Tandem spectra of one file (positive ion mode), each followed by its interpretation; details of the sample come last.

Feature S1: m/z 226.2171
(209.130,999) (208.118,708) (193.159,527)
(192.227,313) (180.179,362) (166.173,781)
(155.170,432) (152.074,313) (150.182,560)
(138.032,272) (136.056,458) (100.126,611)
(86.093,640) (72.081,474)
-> Best ion formula, uncertain: C14H28NO+. Much of the strong signal is not assigned to this ion. Retention 14.1 min.

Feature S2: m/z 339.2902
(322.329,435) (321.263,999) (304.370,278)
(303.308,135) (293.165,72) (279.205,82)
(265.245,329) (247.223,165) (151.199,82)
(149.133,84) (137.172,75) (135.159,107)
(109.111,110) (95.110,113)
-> Best ion formula, uncertain: C21H39O3+. Much of the strong signal is not assigned to this ion. Retention 14.6 min.

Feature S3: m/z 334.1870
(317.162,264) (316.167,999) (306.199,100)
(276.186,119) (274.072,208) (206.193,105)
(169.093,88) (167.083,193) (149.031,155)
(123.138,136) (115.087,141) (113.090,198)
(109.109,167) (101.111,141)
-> Small ions: 167.083 C8H11N2O2+, 115.087 C5H11N2O+. Retention 14.5 min.

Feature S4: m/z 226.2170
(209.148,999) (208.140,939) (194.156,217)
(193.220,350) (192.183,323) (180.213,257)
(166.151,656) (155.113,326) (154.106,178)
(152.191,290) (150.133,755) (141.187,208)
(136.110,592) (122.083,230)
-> Best ion formula, uncertain: C14H28NO+. A better scan would help confirm this. Much of the strong signal is not assigned to this ion. Retention 14.5 min.

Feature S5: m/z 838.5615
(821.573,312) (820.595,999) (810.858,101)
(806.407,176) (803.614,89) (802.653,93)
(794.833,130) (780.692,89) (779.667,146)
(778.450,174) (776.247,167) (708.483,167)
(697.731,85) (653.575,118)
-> Best ion formula, uncertain: C46H81NO10P+. A better scan would help confirm this. Much of the strong signal is not assigned to this ion. Retention 13.8 min.

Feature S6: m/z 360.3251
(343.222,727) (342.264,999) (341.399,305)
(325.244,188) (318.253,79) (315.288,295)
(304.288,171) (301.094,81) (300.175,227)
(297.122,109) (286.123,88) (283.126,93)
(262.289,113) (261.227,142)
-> Composition C22H43NNaO+; not identified further. This ion alone may not settle the call. Much of the strong signal is not assigned to this ion. Retention 14.3 min.

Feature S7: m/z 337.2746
(337.275,999) [precursor] (319.266,19) [C21H35O2+] (263.238,30) [C18H31O+]
(161.133,20) [C12H17+] (149.133,21) [C11H17+] (147.117,20) [C11H15+]
(137.133,20) [C10H17+] (135.117,22) [C10H15+] (133.102,20) [C10H13+]
(123.117,38) [C9H15+] (121.102,30) [C9H13+] (109.102,58) [C8H13+]
(97.102,41) [C7H13+] (95.086,68) [C7H11+]
-> Tentatively the lipid MG 18:2 (C21H38O4, [M+H-H2O]+). Estimated probability 0.65. Retention 14.5 min.

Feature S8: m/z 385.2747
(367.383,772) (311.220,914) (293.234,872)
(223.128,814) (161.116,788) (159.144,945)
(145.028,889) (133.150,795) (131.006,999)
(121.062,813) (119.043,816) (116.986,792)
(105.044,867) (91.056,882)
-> Composition C25H37O3+; not identified further. A better scan would help confirm this. Much of the strong signal is not assigned to this ion. Retention 13.9 min.

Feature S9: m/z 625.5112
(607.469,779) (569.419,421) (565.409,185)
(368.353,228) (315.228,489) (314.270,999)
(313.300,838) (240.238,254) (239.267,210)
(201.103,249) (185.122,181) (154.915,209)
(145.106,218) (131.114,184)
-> Best ion formula, uncertain: C41H67O4+. The selected precursor is its M+2 isotope peak. Retention 14.8 min.

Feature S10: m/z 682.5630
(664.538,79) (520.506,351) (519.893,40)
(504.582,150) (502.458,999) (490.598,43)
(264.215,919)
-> Composition C40H76NO7+; not identified further. A better scan would help confirm this. Retention 14.5 min.

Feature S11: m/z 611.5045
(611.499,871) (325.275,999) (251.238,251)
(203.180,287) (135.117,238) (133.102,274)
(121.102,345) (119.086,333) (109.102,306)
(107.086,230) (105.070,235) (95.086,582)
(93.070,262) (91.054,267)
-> Formula candidates: C40H67O4+ 0.84. The first would be C40H66O4 as [M+H]+. Assuming C40H67O4+: main product ions: 325.275 C20H37O3+, 251.238 C17H31O+, 203.180 C15H23+, 135.117 C10H15+, 133.102 C10H13+, 121.102 C9H13+, 119.086 C9H11+, 109.102 C8H13+, 107.086 C8H11+, 105.070 C8H9+, 95.086 C7H11+, 93.070 C7H9+, 91.054 C7H7+. Retention 14.3 min.

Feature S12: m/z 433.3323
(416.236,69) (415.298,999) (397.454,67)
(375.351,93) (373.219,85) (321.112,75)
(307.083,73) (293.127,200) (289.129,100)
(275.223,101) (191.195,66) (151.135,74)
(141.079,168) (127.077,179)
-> Best ion formula, uncertain: C27H45O4+. Much of the strong signal is not assigned to this ion. Retention 14.4 min.

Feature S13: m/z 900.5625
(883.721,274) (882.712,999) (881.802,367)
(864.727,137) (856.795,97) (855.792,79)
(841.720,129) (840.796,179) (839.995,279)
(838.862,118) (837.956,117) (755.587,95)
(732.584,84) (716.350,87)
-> Best ion formula, uncertain: C47H83NO13P+. A better scan would help confirm this. Much of the strong signal is not assigned to this ion. Retention 14.8 min.

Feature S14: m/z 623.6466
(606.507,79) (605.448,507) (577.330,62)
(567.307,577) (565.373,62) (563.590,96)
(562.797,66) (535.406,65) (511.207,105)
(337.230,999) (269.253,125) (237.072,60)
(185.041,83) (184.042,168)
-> Best ion formula, uncertain: C40H83N2O2+. Much of the strong signal is not assigned to this ion. Retention 13.7 min.

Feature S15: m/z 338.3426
(338.343,999) [precursor] (321.317,164) [C22H41O+] (303.306,155) [C22H39+]
(170.155,33) [C10H20NO+] (156.139,32) [C9H18NO+] (149.133,44) [C11H17+]
(142.123,37) [C8H16NO+] (135.119,46) (128.109,47)
(114.094,59) (111.119,61) (109.104,45)
(97.103,74) (95.088,46)
-> [M+H]+ of FA 22:1 amide, C22H43NO. A better scan would help confirm this. Estimated probability 0.91. Retention 14.4 min.

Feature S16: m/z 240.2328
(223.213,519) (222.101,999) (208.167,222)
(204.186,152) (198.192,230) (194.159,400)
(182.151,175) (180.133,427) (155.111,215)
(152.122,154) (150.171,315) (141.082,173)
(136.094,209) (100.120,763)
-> Best ion formula, uncertain: C15H30NO+. Much of the strong signal is not assigned to this ion. Retention 14.1 min.

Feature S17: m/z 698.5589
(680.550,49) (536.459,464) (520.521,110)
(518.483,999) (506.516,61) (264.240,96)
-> Composition C40H76NO8+; not identified further. A better scan would help confirm this. Retention 14.0 min.

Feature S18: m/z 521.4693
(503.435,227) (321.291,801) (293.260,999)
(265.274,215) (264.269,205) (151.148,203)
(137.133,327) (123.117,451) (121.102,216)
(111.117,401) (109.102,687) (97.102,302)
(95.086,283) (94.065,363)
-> Formula candidates: C32H61N2O3+ 0.73. The first would be C32H60N2O3 as [M+H]+. Assuming C32H61N2O3+: fragment formulas: 321.291 C20H37N2O+, 293.260 C18H33N2O+, 264.269 C18H34N+, 151.148 C11H19+, 137.133 C10H17+, 123.117 C9H15+, 121.102 C9H13+, 111.117 C8H15+, 109.102 C8H13+, 97.102 C7H13+, 95.086 C7H11+, 94.065 C6H8N+. Retention 14.7 min.

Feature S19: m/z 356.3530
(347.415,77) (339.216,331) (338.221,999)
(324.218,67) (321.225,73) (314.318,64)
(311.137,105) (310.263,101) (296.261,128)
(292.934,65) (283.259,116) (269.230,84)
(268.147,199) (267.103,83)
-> Best ion formula, uncertain: C22H46NO2+. Much of the strong signal is not assigned to this ion. Retention 14.3 min.

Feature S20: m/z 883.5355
(865.715,93) (864.981,64) (823.484,49)
(623.466,999) [C33H68O8P+] (367.219,163) (313.249,102)
(311.207,47) [C14H31O7+] (293.116,45) [C12H22O6P+]
-> Probably PI 38:6, C47H79O13P, as [M+H]+. A better scan would help confirm this. Estimated probability 0.90. Retention 14.8 min.

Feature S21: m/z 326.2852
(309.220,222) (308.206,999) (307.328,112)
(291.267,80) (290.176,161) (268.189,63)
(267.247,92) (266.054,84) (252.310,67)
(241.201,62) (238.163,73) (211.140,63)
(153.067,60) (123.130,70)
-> Best ion formula, uncertain: C23H36N+. A better scan would help confirm this. Much of the strong signal is not assigned to this ion. Retention 14.1 min.

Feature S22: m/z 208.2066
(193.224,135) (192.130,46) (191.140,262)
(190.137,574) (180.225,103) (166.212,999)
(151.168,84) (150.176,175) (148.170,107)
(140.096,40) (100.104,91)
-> Best ion formula, uncertain: C14H26N+. Much of the strong signal is not assigned to this ion. Retention 14.8 min.

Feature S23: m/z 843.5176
(505.234,978) [C25H39NaO7P+] (487.214,123) (459.250,557) [C21H41NaO7P+]
(407.257,852) (385.275,646) [C25H37O3+] (361.273,98) [C21H38NaO3+]
(351.218,50) [C20H31O5+] (339.291,999) [C21H39O3+] (195.004,105) [C3H9NaO6P+]
(184.074,45) (120.967,531)
-> Best ion formula, uncertain: C46H77NaO10P+. Retention 13.8 min.

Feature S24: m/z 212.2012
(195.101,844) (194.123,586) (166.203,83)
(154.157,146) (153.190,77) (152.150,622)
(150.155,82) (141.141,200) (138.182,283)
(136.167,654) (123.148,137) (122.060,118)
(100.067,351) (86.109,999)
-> Best ion formula, uncertain: C13H26NO+. Much of the strong signal is not assigned to this ion. Retention 14.3 min.

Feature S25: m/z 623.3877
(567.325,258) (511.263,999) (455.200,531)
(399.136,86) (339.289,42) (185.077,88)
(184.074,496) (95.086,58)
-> Mass differences fit C4H8 to 567.325. Small ions: 95.086 C7H11+. Retention 14.4 min.

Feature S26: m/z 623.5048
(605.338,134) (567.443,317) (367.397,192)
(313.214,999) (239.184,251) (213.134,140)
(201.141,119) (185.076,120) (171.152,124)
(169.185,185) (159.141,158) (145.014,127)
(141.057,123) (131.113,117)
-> Composition C41H67O4+; not identified further. A better scan would help confirm this. Much of the strong signal is not assigned to this ion. Retention 14.8 min.

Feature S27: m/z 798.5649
(739.490,140) [C39H73NaO9P+] (615.498,999) [C37H68NaO5+] (184.074,81)
(146.982,187) [C2H5NaO4P+]
-> Likely formula C42H82NO9P ([M+Na]+, ion C42H82NNaO9P+). Estimated probability 0.76. Retention 14.6 min.

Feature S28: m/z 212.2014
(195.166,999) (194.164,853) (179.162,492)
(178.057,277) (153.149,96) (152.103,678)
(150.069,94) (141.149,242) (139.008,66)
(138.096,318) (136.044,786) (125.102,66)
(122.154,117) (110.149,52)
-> Best ion formula, uncertain: C13H26NO+. Much of the strong signal is not assigned to this ion. Retention 14.9 min.

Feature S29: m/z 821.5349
(803.461,489) (785.579,75) (762.585,51)
(761.590,87) (649.591,172) (483.222,148)
(385.200,412) [C16H34O8P+] (367.177,56) [C19H27O7+] (339.232,999)
(311.193,126) (293.224,72) [C15H34O3P+]
-> Best ion formula, uncertain: C46H78O10P+. Retention 13.8 min.

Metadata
Sample origin: Homo sapiens
Instrument: LTQ Orbitrap Velos
Study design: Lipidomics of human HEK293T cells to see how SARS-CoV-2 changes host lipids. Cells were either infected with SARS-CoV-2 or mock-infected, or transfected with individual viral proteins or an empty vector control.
Treatment: SARS-CoV-2 infection (USA-WA1/2020)
Time: 24 h
Strain: HEK293T-ACE2
Material: cells
Study: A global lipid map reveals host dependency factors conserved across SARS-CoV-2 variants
